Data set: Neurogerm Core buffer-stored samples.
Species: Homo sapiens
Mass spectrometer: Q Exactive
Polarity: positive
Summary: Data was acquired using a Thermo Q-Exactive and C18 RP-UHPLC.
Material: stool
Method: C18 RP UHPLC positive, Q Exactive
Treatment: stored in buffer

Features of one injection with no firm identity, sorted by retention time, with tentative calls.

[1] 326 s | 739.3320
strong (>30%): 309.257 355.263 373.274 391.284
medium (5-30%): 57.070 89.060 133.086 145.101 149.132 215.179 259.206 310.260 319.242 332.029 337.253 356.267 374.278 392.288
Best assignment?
By mass alone: 149.132 C11H17+, 145.101 C11H13+, 89.060 C4H9O2+, 57.070 C4H9+. Formula: undetermined. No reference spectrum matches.

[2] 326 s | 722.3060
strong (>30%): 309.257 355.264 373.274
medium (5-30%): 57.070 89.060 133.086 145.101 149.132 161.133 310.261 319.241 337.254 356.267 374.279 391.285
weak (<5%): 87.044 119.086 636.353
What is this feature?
By mass alone: 161.133 C12H17+, 149.132 C11H17+, 145.101 C11H13+, 133.086 C6H13O3+, 89.060 C4H9O2+, 57.070 C4H9+. Formula: undetermined. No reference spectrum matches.

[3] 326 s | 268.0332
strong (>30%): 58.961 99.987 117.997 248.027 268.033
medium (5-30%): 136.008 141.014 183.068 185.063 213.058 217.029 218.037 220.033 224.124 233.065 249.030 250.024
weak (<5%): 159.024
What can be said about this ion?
Losses from the precursor: H2O to 250.024, HF to 248.027. Formula: undetermined. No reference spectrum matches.
